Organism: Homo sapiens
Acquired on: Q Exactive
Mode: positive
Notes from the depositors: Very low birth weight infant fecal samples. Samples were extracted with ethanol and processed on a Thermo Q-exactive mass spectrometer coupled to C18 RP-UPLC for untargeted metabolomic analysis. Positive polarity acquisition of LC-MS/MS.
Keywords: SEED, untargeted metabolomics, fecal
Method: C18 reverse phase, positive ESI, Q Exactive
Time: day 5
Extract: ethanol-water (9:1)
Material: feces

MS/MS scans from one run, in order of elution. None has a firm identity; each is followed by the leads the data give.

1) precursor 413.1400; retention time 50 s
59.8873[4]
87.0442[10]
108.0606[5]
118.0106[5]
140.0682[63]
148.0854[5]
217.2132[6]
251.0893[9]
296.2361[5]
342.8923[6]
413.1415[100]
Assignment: Ion formula C17H26NaO10+; adduct and structure open. A better scan would help confirm this.

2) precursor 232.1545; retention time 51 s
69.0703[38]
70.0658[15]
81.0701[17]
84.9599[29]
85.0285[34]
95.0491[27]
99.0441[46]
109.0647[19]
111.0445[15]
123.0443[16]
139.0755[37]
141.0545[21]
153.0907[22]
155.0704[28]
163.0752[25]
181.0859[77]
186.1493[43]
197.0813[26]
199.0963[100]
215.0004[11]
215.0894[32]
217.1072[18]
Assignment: Ion formula probably C11H22NO4+.
Annotated peaks: 69.0703 C5H9+; 70.0658 C4H8N+; 81.0701 C6H9+; 85.0285 C4H5O2+; 95.0491 C6H7O+; 99.0441 C5H7O2+; 109.0647 C7H9O+; 111.0445 C6H7O2+; 123.0443 C7H7O2+; 139.0755 C8H11O2+ (loss of C3H11NO2); 153.0907 C9H13O2+ (loss of C2H9NO2); 155.0704 C8H11O3+ (loss of C3H11NO); 186.1493 C10H20NO2+ (loss of CH2O2)

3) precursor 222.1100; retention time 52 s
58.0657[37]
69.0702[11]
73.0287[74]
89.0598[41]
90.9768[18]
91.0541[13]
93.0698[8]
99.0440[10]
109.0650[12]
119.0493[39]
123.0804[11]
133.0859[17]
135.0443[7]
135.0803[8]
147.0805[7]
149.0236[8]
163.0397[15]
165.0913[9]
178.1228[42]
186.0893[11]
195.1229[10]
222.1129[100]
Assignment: Likely formula C12H15NO3 ([M+H]+, ion C12H16NO3+).
Annotated peaks: 58.0657 C3H8N+; 69.0702 C5H9+; 73.0287 C3H5O2+; 91.0541 C7H7+; 93.0698 C7H9+; 99.0440 C5H7O2+; 109.0650 C7H9O+; 119.0493 C8H7O+; 123.0804 C8H11O+ (loss of C4H5NO2); 135.0443 C8H7O2+ (loss of C4H9NO); 135.0803 C9H11O+ (loss of C3H5NO2); 147.0805 C10H11O+ (loss of C2H5NO2); 149.0236 C8H5O3+ (loss of C4H11N); 163.0397 C9H7O3+ (loss of C3H9N); 165.0913 C10H13O2+ (loss of C2H3NO); 178.1228 C11H16NO+ (loss of CO2); 222.1129 C12H16NO3+ precursor

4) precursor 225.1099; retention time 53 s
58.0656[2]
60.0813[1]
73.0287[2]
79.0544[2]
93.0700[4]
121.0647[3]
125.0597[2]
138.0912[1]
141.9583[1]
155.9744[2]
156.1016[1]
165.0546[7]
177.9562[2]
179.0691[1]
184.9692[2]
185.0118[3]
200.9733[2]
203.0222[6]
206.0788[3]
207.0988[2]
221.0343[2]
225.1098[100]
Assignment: Neutral losses: H2O to 207.0988, C2H6O to 179.0691. Fragments with one fitting formula: 73.0287 C3H5O2+, 60.0813 C3H10N+, 58.0656 C3H8N+. Formula: undetermined. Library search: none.

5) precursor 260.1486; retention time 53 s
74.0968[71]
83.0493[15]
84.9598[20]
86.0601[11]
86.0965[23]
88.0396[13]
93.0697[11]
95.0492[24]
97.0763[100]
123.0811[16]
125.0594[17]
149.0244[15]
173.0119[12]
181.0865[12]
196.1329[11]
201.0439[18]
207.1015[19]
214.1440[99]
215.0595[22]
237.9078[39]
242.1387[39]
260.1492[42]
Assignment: Likely formula C12H21NO5 ([M+H]+, ion C12H22NO5+).
Annotated peaks: 74.0968 C4H12N+; 83.0493 C5H7O+; 86.0601 C4H8NO+; 86.0965 C5H12N+; 88.0396 C3H6NO2+; 93.0697 C7H9+; 95.0492 C6H7O+; 123.0811 C8H11O+; 125.0594 C7H9O2+; 181.0865 C10H13O3+ (loss of C2H9NO2); 196.1329 C11H18NO2+ (loss of CH2O2 + H2O); 207.1015 C12H15O3+ (loss of 2 H2O + NH3); 214.1440 C11H20NO3+ (loss of CH2O2); 242.1387 C12H20NO4+ (loss of H2O); 260.1492 C12H22NO5+ precursor

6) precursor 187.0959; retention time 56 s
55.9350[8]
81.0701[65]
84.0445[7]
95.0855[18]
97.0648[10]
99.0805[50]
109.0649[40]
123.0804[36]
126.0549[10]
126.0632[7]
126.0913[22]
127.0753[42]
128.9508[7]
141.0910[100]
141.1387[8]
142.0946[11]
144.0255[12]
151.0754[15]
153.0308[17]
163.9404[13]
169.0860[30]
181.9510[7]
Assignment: Ion formula C9H15O4+; adduct and structure open. A better scan would help confirm this.
Annotated peaks: 81.0701 C6H9+; 95.0855 C7H11+ (loss of C2H4O4); 97.0648 C6H9O+ (loss of C3H6O3); 99.0805 C6H11O+ (loss of C3H4O3); 109.0649 C7H9O+ (loss of C2H6O3); 123.0804 C8H11O+ (loss of CH2O2 + H2O); 127.0753 C7H11O2+ (loss of C2H4O2); 141.0910 C8H13O2+ (loss of CH2O2); 151.0754 C9H11O2+ (loss of 2 H2O); 169.0860 C9H13O3+ (loss of H2O)

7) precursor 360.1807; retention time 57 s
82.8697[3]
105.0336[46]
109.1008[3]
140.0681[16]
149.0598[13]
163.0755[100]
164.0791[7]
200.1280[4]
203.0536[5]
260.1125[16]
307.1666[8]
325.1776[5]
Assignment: Likely formula C20H22O5 ([M+NH4]+, ion C20H26NO5+).
Annotated peaks: 105.0336 C7H5O+; 149.0598 C9H9O2+; 163.0755 C10H11O2+
Ranked candidates for C20H22O5 [M+NH4]+: Di(propylene glycol) dibenzoate, CC(COCC(C)OC(=O)c1ccccc1)OC(=O)c1ccccc1 0.17; 2-(2-benzoyloxypropoxy)propyl benzoate, CC(COC(=O)c1ccccc1)OCC(C)OC(=O)c1ccccc1 0.12; 3-(3-benzoyloxypropoxy)propyl benzoate, O=C(OCCCOCCCOC(=O)c1ccccc1)c1ccccc1 0.09; 2-(1-benzoyloxypropan-2-yloxy)propyl benzoate, CC(COC(=O)c1ccccc1)OC(C)COC(=O)c1ccccc1 0.06; 1-(1-benzoyloxypropoxy)propyl benzoate, CCC(OC(=O)c1ccccc1)OC(CC)OC(=O)c1ccccc1 0.04; something else 0.52

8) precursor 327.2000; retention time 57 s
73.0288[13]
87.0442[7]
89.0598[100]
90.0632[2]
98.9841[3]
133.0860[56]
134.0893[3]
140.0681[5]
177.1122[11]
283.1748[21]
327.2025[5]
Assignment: Tentatively heptaethylene glycol, OCCOCCOCCOCCOCCOCCOCCO (C14H30O8, [M+H]+).
Annotated peaks: 73.0288 C3H5O2+; 87.0442 C4H7O2+; 89.0598 C4H9O2+; 133.0860 C6H13O3+; 177.1122 C8H17O4+; 283.1748 C12H27O7+ (loss of C2H4O); 327.2025 C14H31O8+ precursor
Ranked candidates for C14H30O8 [M+H]+: heptaethylene glycol, OCCOCCOCCOCCOCCOCCOCCO 0.59; something else 0.41
